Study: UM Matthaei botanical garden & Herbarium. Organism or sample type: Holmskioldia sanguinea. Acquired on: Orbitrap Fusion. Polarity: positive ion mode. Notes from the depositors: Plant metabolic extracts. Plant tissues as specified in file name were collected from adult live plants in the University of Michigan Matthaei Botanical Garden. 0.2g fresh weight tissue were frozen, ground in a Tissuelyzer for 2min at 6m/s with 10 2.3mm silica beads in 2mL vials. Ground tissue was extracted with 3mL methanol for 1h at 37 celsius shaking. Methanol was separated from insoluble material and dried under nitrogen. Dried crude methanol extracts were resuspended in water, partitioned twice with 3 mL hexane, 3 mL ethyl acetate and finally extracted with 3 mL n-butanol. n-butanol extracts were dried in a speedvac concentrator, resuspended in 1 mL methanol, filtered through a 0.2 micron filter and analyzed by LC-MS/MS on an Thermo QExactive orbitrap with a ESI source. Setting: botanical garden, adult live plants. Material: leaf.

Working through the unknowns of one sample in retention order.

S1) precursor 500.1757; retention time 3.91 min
69.0342 2
121.0286 100 C7H5O2+
127.0392 6 C6H7O3+
139.0390 5 C7H7O3+
265.0706 12 C13H13O6+
283.0811 33 C13H15O7+
302.1206 2
319.1291 2
320.1320 6
Interpretation: C22H30NO12+; most likely C22H26O12 as [M+NH4]+. No structure assigned.

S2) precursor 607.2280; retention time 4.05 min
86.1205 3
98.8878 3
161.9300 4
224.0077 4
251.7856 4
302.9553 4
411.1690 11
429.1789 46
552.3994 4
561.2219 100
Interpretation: Best ion formula, uncertain: C28H38NaO13+. The selected precursor is its M+2 isotope peak.

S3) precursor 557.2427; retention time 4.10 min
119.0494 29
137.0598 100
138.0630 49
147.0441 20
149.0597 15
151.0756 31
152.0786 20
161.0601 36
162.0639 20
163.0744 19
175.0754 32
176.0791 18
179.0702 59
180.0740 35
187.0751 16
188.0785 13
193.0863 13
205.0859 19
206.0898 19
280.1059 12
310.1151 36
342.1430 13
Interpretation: C26H38NO12+; most likely C26H34O12 as [M+NH4]+. No structure assigned. The selected precursor is its M+1 isotope peak.

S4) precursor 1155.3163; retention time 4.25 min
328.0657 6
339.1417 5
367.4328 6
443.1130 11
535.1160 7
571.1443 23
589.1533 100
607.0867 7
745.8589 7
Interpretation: Composition C52H60NaO28+; not identified further. This ion alone may not settle the call. Some main peaks are unassigned, so the spectrum may be mixed.

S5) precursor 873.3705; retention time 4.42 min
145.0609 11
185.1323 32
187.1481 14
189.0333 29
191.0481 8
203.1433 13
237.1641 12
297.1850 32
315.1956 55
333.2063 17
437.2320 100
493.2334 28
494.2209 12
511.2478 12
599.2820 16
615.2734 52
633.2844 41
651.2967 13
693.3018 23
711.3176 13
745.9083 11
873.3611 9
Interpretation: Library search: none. Formula: undetermined. Precursor loses C6H10O5 to 711.3176. Small ions: 145.0609 C5H9N2O3+.

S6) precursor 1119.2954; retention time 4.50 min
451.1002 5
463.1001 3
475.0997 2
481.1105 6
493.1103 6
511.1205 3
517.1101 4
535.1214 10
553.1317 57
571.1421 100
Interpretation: Composition C52H56NaO26+; not identified further. Some main peaks are unassigned, so the spectrum may be mixed.

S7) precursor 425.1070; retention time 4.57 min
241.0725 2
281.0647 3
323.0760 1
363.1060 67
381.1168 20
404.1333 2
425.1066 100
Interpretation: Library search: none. Candidate ion formulas, none certain: C13H22N4O10P+ (score 0.54, explains 79%). Top candidate: [M+H]+ of C13H21N4O10P. Assuming C13H22N4O10P+: main product ions: 381.1168 C12H22N4O8P+, 363.1060 C12H20N4O7P+. Precursor loses CO2 to 381.1168.

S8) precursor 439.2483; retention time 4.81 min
95.0859 19 C7H11+
105.0339 19 C7H5O+
109.1017 9 C8H13+
119.0860 10 C9H11+
145.1014 14 C11H13+
147.1171 9 C11H15+
159.1170 14 C12H15+
161.0963 14 C11H13O+
173.1330 11 C13H17+
177.1637 45 C13H21+
185.1328 14 C14H17+
187.1481 57 C14H19+
189.1273 11 C13H17O+
189.1637 23 C14H21+
203.1432 83 C14H19O+
203.1793 38 C15H23+
215.1791 11 C16H23+
217.1579 14
239.1798 14 C18H23+
299.2003 36 C20H27O2+ (loss of C7H8O3)
317.2110 86 C20H29O3+ (loss of C7H6O2)
393.3152 100
Interpretation: Composition C27H35O5+; not identified further.
